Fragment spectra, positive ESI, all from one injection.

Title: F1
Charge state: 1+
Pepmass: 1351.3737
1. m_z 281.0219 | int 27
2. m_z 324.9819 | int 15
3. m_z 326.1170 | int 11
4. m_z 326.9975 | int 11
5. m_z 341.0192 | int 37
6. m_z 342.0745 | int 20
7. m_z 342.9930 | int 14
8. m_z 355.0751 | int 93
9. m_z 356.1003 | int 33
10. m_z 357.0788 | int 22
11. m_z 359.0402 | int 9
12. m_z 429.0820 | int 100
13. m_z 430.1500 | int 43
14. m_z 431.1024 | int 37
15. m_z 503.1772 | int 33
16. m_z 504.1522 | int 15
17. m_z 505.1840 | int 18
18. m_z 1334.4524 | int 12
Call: Reads as siloxane background ion. A better scan would help confirm this. Eluted at 4237 s.

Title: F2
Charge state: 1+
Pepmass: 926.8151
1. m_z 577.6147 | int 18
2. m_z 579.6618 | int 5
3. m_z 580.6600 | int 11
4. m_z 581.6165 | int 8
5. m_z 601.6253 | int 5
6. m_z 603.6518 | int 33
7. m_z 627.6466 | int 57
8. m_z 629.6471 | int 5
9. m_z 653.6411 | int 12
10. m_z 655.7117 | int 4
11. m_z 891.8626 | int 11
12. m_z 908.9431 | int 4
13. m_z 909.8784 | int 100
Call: Best ion formula, uncertain: C59H108NO6+. Eluted at 4269 s.

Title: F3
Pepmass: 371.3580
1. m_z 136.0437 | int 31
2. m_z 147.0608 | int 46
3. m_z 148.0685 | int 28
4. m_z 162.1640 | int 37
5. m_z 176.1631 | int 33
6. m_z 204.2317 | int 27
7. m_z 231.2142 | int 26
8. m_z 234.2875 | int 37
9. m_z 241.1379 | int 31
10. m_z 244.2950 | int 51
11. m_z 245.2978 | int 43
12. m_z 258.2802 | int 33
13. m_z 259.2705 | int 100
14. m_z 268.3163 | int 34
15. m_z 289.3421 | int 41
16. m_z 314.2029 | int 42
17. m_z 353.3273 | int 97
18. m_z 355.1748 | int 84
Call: No confident formula. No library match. Eluted at 4330 s.

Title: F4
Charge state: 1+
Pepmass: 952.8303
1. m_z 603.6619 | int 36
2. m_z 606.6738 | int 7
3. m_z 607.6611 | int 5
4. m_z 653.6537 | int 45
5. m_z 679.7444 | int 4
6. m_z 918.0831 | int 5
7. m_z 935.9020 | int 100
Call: Best ion formula, uncertain: C61H110NO6+. Much of the strong signal is not assigned to this ion. Eluted at 4279 s.

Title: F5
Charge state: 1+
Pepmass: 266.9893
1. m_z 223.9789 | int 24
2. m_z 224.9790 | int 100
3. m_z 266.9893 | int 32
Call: Reads as inorganic or metal-containing ion. Eluted at 4230 s.

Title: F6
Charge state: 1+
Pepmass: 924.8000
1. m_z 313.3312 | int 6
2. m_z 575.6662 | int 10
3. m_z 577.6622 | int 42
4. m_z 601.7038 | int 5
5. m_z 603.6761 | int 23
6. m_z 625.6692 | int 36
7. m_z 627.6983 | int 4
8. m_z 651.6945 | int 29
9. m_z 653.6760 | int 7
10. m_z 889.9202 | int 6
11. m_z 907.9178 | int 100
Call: Best ion formula, uncertain: C59H106NO6+. A better scan would help confirm this. Eluted at 4241 s.

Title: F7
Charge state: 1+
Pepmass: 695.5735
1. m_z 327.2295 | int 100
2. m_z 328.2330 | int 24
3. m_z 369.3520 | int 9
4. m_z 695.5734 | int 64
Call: Probably CE 20:4, C47H76O2, as [M+Na]+. Eluted at 4340 s.
Peaks: 327.2295 C20H32NaO2+; 369.3520 C27H45+; 695.5734 precursor

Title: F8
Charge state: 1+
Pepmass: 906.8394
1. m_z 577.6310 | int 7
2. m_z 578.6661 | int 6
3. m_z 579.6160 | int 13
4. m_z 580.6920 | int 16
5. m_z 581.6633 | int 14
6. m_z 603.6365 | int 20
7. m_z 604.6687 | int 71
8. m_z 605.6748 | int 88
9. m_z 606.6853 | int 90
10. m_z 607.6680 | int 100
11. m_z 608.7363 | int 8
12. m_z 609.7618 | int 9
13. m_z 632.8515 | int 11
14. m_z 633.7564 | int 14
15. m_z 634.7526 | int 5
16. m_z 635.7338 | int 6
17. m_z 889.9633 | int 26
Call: Best ion formula, uncertain: C57H110NO6+. What was isolated is the M+2 isotope of that ion. Eluted at 4338 s.

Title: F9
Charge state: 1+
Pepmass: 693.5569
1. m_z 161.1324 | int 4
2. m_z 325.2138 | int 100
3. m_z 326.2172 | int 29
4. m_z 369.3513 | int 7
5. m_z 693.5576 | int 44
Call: Tentatively the lipid CE 20:5 (C47H74O2, [M+Na]+). Eluted at 4310 s.
Peaks: 161.1324 C12H17+; 325.2138 C20H30NaO2+; 369.3513 C27H45+; 693.5576 precursor

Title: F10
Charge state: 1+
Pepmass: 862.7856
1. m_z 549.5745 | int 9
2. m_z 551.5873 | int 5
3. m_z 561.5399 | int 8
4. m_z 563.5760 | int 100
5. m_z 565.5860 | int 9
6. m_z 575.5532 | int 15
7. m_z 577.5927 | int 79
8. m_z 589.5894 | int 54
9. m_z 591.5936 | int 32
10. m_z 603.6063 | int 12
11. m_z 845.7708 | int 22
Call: Best ion formula, uncertain: C54H104NO6+. A better scan would help confirm this. Eluted at 4272 s.
Peaks: 563.5760 C38H75O2+; 577.5927 C39H77O2+; 589.5894 C40H77O2+; 603.6063 C41H79O2+

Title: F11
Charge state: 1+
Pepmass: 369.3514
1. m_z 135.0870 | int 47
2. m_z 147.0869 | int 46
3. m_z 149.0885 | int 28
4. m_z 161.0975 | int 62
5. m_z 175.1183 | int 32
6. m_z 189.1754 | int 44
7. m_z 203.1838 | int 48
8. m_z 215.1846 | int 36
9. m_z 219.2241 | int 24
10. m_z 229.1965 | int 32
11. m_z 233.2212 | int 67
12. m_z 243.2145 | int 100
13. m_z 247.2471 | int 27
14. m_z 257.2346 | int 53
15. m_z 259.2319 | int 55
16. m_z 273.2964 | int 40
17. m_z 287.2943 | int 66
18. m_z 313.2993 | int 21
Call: The ion is C27H45+. A better scan would help confirm this. Much of the strong signal is not assigned to this ion. Eluted at 4300 s.

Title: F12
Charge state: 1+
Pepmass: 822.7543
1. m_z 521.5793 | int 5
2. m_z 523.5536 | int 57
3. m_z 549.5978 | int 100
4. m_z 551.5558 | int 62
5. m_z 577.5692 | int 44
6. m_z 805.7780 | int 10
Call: Best ion formula, uncertain: C51H100NO6+. Eluted at 4244 s.

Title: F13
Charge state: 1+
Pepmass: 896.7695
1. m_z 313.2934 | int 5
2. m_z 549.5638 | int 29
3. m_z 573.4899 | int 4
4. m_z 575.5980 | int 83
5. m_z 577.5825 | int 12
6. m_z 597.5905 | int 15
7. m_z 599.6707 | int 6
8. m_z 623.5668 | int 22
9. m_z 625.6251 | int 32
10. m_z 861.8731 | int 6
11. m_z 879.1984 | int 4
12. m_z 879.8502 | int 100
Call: Best ion formula, uncertain: C57H102NO6+. Eluted at 4200 s.

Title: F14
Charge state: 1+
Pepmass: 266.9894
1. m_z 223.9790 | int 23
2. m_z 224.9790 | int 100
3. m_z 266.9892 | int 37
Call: Reads as inorganic or metal-containing ion. Eluted at 4360 s.

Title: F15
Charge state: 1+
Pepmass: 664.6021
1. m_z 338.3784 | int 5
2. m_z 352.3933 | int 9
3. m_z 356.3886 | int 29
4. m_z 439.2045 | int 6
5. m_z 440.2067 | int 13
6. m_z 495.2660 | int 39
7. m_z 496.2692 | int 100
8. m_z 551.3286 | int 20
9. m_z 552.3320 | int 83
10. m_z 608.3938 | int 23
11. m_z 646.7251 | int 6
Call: Best ion formula, uncertain: C45H78NO2+. A better scan would help confirm this. Eluted at 4334 s.

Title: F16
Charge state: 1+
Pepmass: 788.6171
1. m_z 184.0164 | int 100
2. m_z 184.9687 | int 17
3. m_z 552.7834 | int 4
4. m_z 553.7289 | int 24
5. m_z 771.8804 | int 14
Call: C44H87NO8P+; most likely C44H86NO8P as [M+H]+. No structure assigned. Likely class: Glycerophospholipids. Eluted at 4180 s.
Peaks: 184.0164 C7H7NO3P+

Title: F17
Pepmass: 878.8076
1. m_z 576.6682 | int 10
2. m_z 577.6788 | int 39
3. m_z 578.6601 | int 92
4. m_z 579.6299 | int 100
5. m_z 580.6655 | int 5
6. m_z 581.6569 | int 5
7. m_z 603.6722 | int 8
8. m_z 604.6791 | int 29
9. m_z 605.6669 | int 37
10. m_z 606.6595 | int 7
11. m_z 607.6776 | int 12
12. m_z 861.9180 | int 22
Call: Best ion formula, uncertain: C55H106NO6+. What was isolated is the M+2 isotope of that ion. Eluted at 4294 s.

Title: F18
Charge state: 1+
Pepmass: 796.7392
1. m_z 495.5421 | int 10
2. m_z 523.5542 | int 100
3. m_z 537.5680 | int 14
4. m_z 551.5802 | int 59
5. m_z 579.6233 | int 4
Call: The ion is C49H98NO6+. A better scan would help confirm this. Eluted at 4247 s.

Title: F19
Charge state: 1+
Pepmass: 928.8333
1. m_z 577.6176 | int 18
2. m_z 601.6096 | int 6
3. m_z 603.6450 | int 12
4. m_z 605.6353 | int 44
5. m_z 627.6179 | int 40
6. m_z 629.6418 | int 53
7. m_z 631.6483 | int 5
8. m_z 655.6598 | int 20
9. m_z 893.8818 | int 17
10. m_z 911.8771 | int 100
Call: Best ion formula, uncertain: C59H110NO6+. A better scan would help confirm this. Eluted at 4309 s.

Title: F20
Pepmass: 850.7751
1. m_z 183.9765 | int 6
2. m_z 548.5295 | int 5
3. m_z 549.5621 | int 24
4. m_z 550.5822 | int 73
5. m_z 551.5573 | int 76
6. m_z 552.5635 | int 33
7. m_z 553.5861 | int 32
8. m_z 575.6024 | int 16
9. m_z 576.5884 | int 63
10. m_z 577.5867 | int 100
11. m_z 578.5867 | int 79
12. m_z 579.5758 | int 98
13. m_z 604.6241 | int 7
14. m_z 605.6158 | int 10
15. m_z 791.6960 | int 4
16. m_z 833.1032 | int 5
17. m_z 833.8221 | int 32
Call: Best ion formula, uncertain: C53H102NO6+. What was isolated is the M+2 isotope of that ion. Eluted at 4253 s.

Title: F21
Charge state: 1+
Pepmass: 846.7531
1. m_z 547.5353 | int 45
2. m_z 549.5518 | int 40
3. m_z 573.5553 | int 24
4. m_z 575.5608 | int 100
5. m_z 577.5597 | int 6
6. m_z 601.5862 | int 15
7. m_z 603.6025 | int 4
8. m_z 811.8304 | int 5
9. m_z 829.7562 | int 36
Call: Best ion formula, uncertain: C53H100NO6+. Eluted at 4207 s.
Peaks: 829.7562 C53H99NO5+•

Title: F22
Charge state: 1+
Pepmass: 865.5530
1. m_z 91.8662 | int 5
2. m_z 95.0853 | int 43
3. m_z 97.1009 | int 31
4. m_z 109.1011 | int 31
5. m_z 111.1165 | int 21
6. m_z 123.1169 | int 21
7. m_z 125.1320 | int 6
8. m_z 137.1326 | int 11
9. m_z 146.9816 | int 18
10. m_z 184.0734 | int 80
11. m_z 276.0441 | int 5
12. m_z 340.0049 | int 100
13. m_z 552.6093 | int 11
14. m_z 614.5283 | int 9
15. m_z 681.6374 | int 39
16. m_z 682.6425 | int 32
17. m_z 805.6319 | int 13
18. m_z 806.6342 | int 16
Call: Small ions: 137.1326 C10H17+, 125.1320 C9H17+, 123.1169 C9H15+, 111.1165 C8H15+, 109.1011 C8H13+, 97.1009 C7H13+, 95.0853 C7H11+. No confident formula. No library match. Eluted at 4195 s.

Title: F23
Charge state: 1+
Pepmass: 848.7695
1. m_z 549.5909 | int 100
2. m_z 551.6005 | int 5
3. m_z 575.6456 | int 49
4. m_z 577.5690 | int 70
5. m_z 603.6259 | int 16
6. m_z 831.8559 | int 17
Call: The ion is C53H102NO6+. A better scan would help confirm this. Eluted at 4245 s.

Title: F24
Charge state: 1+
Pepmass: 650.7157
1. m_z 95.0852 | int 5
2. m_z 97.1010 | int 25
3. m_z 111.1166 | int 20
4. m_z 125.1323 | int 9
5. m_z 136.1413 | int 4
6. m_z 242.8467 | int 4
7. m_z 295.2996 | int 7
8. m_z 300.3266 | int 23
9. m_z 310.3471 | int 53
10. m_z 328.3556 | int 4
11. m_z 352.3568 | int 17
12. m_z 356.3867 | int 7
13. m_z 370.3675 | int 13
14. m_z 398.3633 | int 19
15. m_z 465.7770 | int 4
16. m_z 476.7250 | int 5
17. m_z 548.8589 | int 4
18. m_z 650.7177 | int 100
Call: Reads as inorganic or metal-containing ion. A better scan would help confirm this. Eluted at 4225 s.

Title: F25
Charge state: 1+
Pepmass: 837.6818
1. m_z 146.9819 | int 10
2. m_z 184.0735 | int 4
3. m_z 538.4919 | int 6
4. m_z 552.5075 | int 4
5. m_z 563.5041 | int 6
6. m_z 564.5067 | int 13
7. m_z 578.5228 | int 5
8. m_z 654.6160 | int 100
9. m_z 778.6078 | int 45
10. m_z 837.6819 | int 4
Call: Probably SM 42:1;O2, C47H95N2O6P, as [M+Na]+. Eluted at 4264 s.
Peaks: 146.9819 C2H5NaO4P+; 778.6078 C44H86NNaO6P+ (loss of C3H9N); 837.6819 precursor

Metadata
Species: Homo sapiens
MS platform: LTQ Orbitrap Velos
Sample metadata: method: lipidomics LC-MS/MS, positive mode, HSS T3, LTQ Orbitrap Velos; time: 12 h; material: primary lung fibroblasts; treatment: mock infection (no virus)
Title: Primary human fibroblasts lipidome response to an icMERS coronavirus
